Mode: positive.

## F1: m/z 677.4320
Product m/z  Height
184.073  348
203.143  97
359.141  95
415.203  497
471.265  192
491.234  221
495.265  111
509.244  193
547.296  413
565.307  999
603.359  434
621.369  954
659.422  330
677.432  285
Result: Precursor loses H2O to 659.422, C4H8 to 621.369. No confident formula. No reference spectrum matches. Observed at 51.9 min.

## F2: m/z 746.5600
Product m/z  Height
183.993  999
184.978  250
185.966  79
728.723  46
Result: Candidate ion formulas, none certain: C41H82NO6P2+ (72% of fragment height). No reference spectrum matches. Observed at 51.1 min.

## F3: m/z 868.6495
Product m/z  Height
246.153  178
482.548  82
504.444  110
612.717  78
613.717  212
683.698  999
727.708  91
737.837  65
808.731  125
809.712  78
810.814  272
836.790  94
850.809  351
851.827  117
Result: Tentative composition C54H87NNaO6+. Another ion of the same compound would help confirm this. Much of the strong signal is not assigned to this ion. Observed at 56.3 min.

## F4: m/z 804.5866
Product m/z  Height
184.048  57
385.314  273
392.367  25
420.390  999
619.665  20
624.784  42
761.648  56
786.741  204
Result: Ion formula C47H83NO7P+; adduct and structure open. Likely class: Glycerophospholipids. A better scan would help confirm this. Estimated probability 0.98. Observed at 60.5 min.

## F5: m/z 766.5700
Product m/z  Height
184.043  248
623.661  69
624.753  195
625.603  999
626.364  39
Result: Tentative composition C44H81NO7P+. A better scan would help confirm this. Observed at 53.1 min.

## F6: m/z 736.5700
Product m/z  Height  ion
184.056  999
185.057  276
186.077  100  C8H12NO4+
Result: C43H78NO8+; most likely C43H77NO8 as [M+H]+. No structure assigned. A better scan would help confirm this. Estimated probability 0.76. Observed at 56.2 min.

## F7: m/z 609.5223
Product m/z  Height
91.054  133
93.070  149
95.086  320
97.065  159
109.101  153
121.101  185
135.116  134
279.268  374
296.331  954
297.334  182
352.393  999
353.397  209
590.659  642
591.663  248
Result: Low-mass fragments fit 121.101 C9H13+, 109.101 C8H13+, 95.086 C7H11+, 93.070 C7H9+, 91.054 C7H7+. No confident formula. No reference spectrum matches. Observed at 55.9 min.

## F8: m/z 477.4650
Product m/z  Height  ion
95.086  624  C7H11+
97.101  504  C7H13+
109.101  924  C8H13+
111.117  472  C8H15+
113.060  234  C6H9O2+
123.117  983  C9H15+
137.132  999  C10H17+
151.148  489  C11H19+
165.127  225  C11H17O+
165.164  354  C12H21+
179.179  277  C13H23+
183.138  552  C11H19O2+
459.455  356  C32H59O+ (loss of H2O)
477.458  377
Result: C32H61O2+; most likely C32H60O2 as [M+H]+. No structure assigned. Estimated probability 0.80. Observed at 56.7 min.

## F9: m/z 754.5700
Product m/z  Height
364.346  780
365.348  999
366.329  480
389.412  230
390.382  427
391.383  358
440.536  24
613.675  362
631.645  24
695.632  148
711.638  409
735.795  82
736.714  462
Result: Tentative composition C43H81NO7P+. A better scan would help confirm this. Much of the strong signal is not assigned to this ion. Observed at 57.6 min.

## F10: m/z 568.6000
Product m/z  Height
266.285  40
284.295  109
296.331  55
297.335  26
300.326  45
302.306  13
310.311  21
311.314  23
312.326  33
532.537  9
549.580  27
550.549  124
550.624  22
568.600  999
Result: No confident formula. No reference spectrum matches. Observed at 59.5 min.

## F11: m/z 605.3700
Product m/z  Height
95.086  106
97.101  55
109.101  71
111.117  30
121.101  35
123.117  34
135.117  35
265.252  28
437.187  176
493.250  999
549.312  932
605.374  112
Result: Precursor loses C4H8 to 549.312. Low-mass fragments fit 109.101 C8H13+, 97.101 C7H13+, 95.086 C7H11+. No confident formula. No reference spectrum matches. Observed at 52.7 min.

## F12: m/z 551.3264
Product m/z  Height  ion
270.315  31
383.140  144  C22H24O4P+ (loss of C12H24)
439.203  599  C26H32O4P+ (loss of C8H16)
495.265  999  C30H40O4P+ (loss of C4H8)
551.329  43  C34H48O4P+ precursor
Result: C34H48O4P+; most likely C34H47O4P as [M+H]+. No structure assigned. Estimated probability 0.75. Observed at 55.0 min.
Structure candidates for C34H47O4P [M+H]+, most likely first: bis(2,4-ditert-butylphenyl) phenyl phosphate, CC(C)(C)c1ccc(OP(=O)(Oc2ccccc2)Oc2ccc(C(C)(C)C)cc2C(C)(C)C)c(C(C)(C)C)c1: 14% | CC(C)(C)c1ccc(OP(=O)(Oc2ccc(C(C)(C)C)cc2)Oc2ccc(C(C)(C)C)cc2C(C)(C)C)cc1 (in silico): 3% | not listed: 83%

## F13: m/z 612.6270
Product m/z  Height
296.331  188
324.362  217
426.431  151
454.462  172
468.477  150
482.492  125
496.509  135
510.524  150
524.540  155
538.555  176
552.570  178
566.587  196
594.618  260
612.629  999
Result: Precursor loses H2O to 594.618, C2H6O to 566.587. No confident formula. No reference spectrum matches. Observed at 60.8 min.

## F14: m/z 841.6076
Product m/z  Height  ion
135.091  47  C8H11N2+
139.050  67  C6H7N2O2+
153.102  22
184.073  460  C5H15NO4P+
185.077  50
207.052  21
233.068  999  C8H14N2O4P+
235.084  139  C8H16N2O4P+
237.027  34
321.954  42
575.324  21
Result: C46H86N2O9P+; most likely C46H82NO9P as [M+NH4]+. No structure assigned. Estimated probability 0.71. Observed at 51.5 min.

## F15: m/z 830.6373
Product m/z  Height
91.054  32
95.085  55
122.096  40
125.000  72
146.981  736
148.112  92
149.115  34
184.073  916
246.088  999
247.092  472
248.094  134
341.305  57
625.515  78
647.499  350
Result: Low-mass fragments fit 148.112 C10H14N+, 95.085 C7H11+. No confident formula. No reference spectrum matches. Observed at 54.9 min.

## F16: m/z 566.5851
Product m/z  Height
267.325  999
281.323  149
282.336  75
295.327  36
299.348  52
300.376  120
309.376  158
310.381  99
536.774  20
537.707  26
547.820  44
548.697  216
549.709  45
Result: Ion formula C37H76NO2+; adduct and structure open. A better scan would help confirm this. Observed at 61.1 min.

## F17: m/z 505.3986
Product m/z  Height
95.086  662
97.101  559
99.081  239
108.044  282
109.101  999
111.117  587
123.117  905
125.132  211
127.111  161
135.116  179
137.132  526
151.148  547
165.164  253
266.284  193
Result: Low-mass fragments fit 165.164 C12H21+, 151.148 C11H19+, 137.132 C10H17+, 125.132 C9H17+, 123.117 C9H15+, 111.117 C8H15+, 109.101 C8H13+, 97.101 C7H13+, 95.086 C7H11+. Candidate ion formulas, none certain: C30H53N2O4+ (94% of fragment height). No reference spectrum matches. Observed at 59.5 min.

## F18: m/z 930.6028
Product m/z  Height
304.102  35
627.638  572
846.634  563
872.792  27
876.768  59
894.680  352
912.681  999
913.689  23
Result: Ion formula C49H89NO13P+; adduct and structure open. A better scan would help confirm this. Much of the strong signal is not assigned to this ion. Observed at 55.1 min.

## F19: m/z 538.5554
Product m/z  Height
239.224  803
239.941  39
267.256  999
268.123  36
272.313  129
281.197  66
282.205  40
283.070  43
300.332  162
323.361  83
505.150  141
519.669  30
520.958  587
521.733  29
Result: C35H72NO2+; most likely C35H71NO2 as [M+H]+. No structure assigned. A better scan would help confirm this. Estimated probability 0.72. Observed at 59.9 min.

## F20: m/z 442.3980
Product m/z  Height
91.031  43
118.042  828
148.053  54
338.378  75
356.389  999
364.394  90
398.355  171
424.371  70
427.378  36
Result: Candidate ion formulas, none certain: C25H52N3O3+ (77% of fragment height). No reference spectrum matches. Observed at 60.9 min.

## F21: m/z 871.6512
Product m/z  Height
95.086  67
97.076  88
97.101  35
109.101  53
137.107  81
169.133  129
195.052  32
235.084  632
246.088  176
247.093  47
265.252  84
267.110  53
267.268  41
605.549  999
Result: Low-mass fragments fit 137.107 C8H13N2+, 109.101 C8H13+, 97.076 C5H9N2+, 95.086 C7H11+. No confident formula. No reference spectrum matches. Observed at 55.0 min.

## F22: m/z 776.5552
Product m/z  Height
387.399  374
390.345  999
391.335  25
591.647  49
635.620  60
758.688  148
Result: Ion formula C45H79NO7P+; adduct and structure open. A better scan would help confirm this. Observed at 56.2 min.

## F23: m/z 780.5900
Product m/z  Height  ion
91.054  86  C7H7+
93.070  105  C7H9+
95.086  133  C7H11+
119.085  90  C9H11+
121.101  107  C9H13+
146.982  99
184.073  999  C5H15NO4P+
356.294  160  C24H38NO+
387.289  272  C25H39O3+
388.292  534
389.296  336
391.320  243  C25H43O3+
393.296  112
639.570  420  C43H75O3+ (loss of C2H8NO4P)
Result: Tentative composition C45H83NO7P+. Likely class: Glycerophospholipids. Estimated probability 0.86. Observed at 59.4 min.

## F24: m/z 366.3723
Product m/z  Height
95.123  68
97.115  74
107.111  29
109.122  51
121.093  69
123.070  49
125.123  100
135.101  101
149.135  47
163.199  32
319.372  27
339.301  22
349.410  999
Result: Ion formula C24H48NO+; adduct and structure open. A better scan would help confirm this. Much of the strong signal is not assigned to this ion. Observed at 59.1 min.

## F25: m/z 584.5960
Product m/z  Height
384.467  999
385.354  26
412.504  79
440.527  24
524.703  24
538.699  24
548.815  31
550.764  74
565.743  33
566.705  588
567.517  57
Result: Tentative composition C37H78NO3+. A better scan would help confirm this. Observed at 59.3 min.

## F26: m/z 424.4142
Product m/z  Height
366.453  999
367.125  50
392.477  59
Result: Ion formula C27H54NO2+; adduct and structure open. A better scan would help confirm this. Much of the strong signal is not assigned to this ion. Observed at 57.4 min.

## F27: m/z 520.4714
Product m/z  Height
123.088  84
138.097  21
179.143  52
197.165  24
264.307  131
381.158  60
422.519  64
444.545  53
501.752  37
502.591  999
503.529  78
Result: Tentative composition C33H62NO3+. A better scan would help confirm this. Much of the strong signal is not assigned to this ion. Observed at 57.3 min.

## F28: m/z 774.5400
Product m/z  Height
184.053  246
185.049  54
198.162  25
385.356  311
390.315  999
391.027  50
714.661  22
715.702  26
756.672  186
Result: Ion formula C45H77NO7P+; adduct and structure open. Likely class: Glycerophospholipids. A better scan would help confirm this. Estimated probability 0.97. Observed at 55.6 min.

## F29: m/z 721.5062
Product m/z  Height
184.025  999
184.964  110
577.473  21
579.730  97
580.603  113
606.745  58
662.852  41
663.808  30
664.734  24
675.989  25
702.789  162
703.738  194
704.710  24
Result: Tentative composition C40H75NaO7P+. Another ion of the same compound would help confirm this. Estimated probability 0.60. Observed at 60.5 min.

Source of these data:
Sample origin: Homo sapiens
Acquired on: LTQ Orbitrap Velos
Study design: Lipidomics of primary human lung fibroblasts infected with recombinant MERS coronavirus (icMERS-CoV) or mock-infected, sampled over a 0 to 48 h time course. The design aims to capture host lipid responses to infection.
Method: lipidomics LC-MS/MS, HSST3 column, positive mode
Treatment: mock infection (control)
Material: primary lung fibroblasts
Time: 24 h
Study: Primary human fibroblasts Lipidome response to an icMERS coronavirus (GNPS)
